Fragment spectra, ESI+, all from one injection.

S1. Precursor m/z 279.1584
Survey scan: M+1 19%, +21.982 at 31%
strong (>30%): 149.0231 [C8H5O3+]
medium (5-30%): 57.0705 [C4H9+] 67.0549 [C5H7+] 69.0702 [C5H9+] 81.0702 [C6H9+] 83.0857 [C6H11+] 95.0856 [C7H11+] 109.1017 [C8H13+] 150.0273 245.2242 263.2358
weak (<5%): 55.0552 [C4H7+] 79.0550 86.0608 91.0558 93.0702 97.1019 100.0762 105.0701 107.0858 121.0290 123.1168 133.1012 135.1174 148.9834 179.1808 181.0346 201.0455 205.0884 212.9518 213.9516
Tentatively Dibutyl phthalate, CCCCOC(=O)c1ccccc1C(=O)OCCCC or a related isomer (C16H22O4, [M+H]+). Likely class: Benzene and substituted derivatives. (p = 0.55). It comes off at 356 s. Energy setting: 40.
Chance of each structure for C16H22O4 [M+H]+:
  Dibutyl phthalate, CCCCOC(=O)c1ccccc1C(=O)OCCCC, p=0.55
  Diisobutyl phthalate, CC(C)COC(=O)c1ccccc1C(=O)OCC(C)C, p=0.08
  other, p=0.37

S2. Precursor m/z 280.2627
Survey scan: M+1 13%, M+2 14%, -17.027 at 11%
strong (>30%): 55.0549 [C4H7+] 67.0547 [C5H7+] 69.0704 [C5H9+] 81.0702 [C6H9+] 89.0598 95.0860 [C7H11+] 150.0267 245.2245 263.2365 [C18H31O+ (loss of NH3)] 280.2627 [C18H34NO+ (precursor)]
medium (5-30%): 57.0702 [C4H9+] 59.0492 [C3H7O+] 79.0543 [C6H7+] 81.0605 83.0858 [C6H11+] 91.0540 [C7H7+] 93.0700 [C7H9+] 97.1009 [C7H13+] 107.0850 [C8H11+] 109.1012 [C8H13+] 111.0804 [C7H11O+] 114.0909 [C6H12NO+] 119.0847 [C9H11+] 121.1008 [C9H13+] 123.1165 [C9H15+] 133.1011 [C10H13+] 135.0794 135.1169 [C10H15+] 137.1324 [C10H17+] 142.1223 [C8H16NO+] 145.0087 147.0991 149.0235 179.1812 215.9137 237.9696
The ion is C18H34NO+. (p = 0.98). It comes off at 355 s. Energy setting: 40.

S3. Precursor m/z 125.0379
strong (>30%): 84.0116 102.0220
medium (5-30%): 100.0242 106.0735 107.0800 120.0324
Probably not a sample metabolite as such: calcium adduct ion, CaC4H9N2+. (p = 0.61). It comes off at 355 s. Energy setting: 40.

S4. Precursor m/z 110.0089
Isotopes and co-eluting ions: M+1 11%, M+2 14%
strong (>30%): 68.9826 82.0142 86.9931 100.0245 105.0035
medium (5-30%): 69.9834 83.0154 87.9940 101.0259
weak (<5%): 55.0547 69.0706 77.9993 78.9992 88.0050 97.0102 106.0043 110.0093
Probably not a sample metabolite as such: magnesium adduct ion, MgC3H4NO2+. (p = 0.88). It comes off at 356 s. Energy setting: 40.

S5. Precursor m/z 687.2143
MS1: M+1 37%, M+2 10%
strong (>30%): 114.0373 [C5H8NS+] 128.0527 [C6H10NS+] 160.0423 [C6H10NO2S+] 174.0582 [C7H12NO2S+] 309.1261 353.1157
medium (5-30%): 59.0612 [C2H7N2+] 70.0656 [C4H8N+] 73.0288 [C3H5O2+] 87.0447 [C4H7O2+] 89.0599 91.0546 [C7H7+] 100.0391 [C4H6NO2+] 116.0706 [C5H10NO2+] 133.0855 136.0756 [C8H10NO+] 161.0453 172.0417 176.0703 [C10H10NO2+] 177.1085 217.0629 220.0427 [C11H10NO2S+] 263.1190 335.1066 354.1207
weak (<5%): 58.0418 73.0649 80.0549 87.0263 [C4H7S+] 98.0239 102.0671 143.0627 146.0630 189.0689 218.0478 [C8H12NO4S+] 310.1291
Tentative composition C32H39N4O9S2+. (p = 0.85). It comes off at 356 s. Energy setting: 40.

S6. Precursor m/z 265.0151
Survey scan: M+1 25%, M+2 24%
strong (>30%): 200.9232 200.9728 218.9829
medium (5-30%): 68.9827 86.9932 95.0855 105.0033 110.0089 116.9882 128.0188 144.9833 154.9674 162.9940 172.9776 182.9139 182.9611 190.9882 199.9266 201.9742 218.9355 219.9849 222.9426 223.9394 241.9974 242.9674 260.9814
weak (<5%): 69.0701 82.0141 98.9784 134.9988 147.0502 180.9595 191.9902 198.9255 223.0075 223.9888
Likely inorganic or metal-containing ion. (p = 0.80). It comes off at 356 s. Energy setting: 40.

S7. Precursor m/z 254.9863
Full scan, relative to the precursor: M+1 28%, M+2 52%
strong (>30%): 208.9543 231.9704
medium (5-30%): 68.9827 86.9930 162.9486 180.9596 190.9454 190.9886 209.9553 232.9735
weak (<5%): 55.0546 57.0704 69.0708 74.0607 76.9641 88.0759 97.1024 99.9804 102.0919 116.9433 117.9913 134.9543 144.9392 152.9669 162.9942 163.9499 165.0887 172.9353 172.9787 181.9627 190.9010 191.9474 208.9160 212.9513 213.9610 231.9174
Likely inorganic or metal-containing ion. (p = 0.80). It comes off at 356 s. Energy setting: 40.

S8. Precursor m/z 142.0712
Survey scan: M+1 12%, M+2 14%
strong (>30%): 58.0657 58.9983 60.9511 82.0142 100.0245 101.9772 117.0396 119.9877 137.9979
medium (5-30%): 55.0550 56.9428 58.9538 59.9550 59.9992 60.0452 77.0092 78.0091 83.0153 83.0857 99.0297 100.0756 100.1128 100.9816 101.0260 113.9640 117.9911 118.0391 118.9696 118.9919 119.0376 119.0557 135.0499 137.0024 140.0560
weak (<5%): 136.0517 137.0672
Precursor loses C3H6 to 100.0245. It comes off at 356 s. Energy setting: 40.

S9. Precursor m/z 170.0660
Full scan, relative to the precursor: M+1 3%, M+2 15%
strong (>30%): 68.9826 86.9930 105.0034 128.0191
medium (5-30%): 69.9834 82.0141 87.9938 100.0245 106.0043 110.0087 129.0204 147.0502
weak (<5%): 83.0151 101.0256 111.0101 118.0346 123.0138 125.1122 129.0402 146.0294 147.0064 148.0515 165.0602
Probably not a sample metabolite as such: magnesium adduct ion, MgC6H12NO3+. (p = 0.86). It comes off at 356 s. Energy setting: 40.

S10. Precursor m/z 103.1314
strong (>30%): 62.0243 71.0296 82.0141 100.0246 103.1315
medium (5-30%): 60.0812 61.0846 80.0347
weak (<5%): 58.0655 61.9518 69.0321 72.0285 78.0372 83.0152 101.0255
Not annotated. The spectrum may be mixed. It comes off at 356 s. Energy setting: 40.

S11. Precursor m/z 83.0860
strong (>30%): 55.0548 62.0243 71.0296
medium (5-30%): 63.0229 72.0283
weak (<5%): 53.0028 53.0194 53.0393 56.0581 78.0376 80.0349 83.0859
Precursor loses C2H4 to 55.0548. By mass alone: 55.0548 C4H7+. The spectrum may be mixed. It comes off at 355 s. Energy setting: 40.

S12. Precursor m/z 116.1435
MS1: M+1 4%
strong (>30%): 74.0968 [C4H12N+ (loss of C3H6)] 116.1433 [C7H18N+ (precursor)]
medium (5-30%): 70.0656
weak (<5%): 57.0706 72.0447 72.0809 74.0485 75.1001
Ion C7H18N+, likely [M+H]+ of C7H17N; structure open. Likely class: Organonitrogen compounds. (p = 0.88). It comes off at 356 s. Energy setting: 40.

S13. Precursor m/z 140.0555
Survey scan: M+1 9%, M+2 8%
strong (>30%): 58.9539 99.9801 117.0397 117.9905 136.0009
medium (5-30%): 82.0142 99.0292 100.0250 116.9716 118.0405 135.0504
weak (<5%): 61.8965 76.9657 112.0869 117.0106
Probably not a sample metabolite as such: magnesium adduct ion, MgC5H10NO2+. (p = 0.67). It comes off at 356 s. Energy setting: 40.

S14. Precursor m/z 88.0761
strong (>30%): 88.0760 [C4H10NO+ (precursor)]
medium (5-30%): 55.0548 70.0654 [C4H8N+ (loss of H2O)] 72.0448 [C3H6NO+ (loss of CH4)]
weak (<5%): 56.0499 [C3H6N+ (loss of CH4O)] 60.0448 [C2H6NO+ (loss of C2H4)] 72.9985
Ion C4H10NO+, likely [M+H]+ of C4H9NO; structure open. (p = 0.73) The spectrum may be mixed. It comes off at 356 s. Energy setting: 40.
Chance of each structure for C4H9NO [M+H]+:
  Dimethylacetamide, CC(=O)N(C)C, p=0.34
  Butyramide, CCCC(N)=O, p=0.14
  Isobutyramide, CC(C)C(N)=O, p=0.11
  3-aminobut-3-en-1-ol, C=C(N)CCO, p=0.04
  3-iminobutan-1-ol, CC(=N)CCO, p=0.04
  other, p=0.33

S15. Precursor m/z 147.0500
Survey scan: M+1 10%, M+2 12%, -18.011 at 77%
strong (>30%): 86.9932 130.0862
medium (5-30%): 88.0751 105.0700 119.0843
Unassigned. It comes off at 355 s. Energy setting: 40.

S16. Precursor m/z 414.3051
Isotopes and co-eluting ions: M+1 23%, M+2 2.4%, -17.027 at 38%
strong (>30%): 89.0600 [C4H9O2+] 119.0856 [C9H11+] 147.1013 [C7H15O3+]
medium (5-30%): 59.0497 [C3H7O+] 87.0443 [C4H7O2+] 205.1428 [C10H21O4+] 263.1841 397.2797 [C19H41O8+ (loss of NH3)]
weak (<5%): 57.0338 85.0651 90.0631 91.0545 101.0597 103.0756 117.0900 129.0906 131.1058 133.0638 133.0856 148.1047 161.1158 175.1343 205.1867 206.1475 214.8422 294.2412 303.0566 321.2245 339.2398 398.2801
Ion C19H44NO8+, likely [M+NH4]+ of C19H40O8; structure open. (p = 0.77). It comes off at 356 s. Energy setting: 40.

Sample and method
Organism or sample type: Homo sapiens
Mass spectrometer: Thermo Q Exactive HF-X Orbitrap
Genotype: non-targeting control shRNA
Material: gastric cancer cells
Strain: SNU-668 Erastin-resistant
Method: positive ion mode
This injection: sample source: NC2; chromatography: Reversed phase; ACQUITY UPLC HSS T3 (100 x 2.1 mm, 1.8 µm)
Dataset: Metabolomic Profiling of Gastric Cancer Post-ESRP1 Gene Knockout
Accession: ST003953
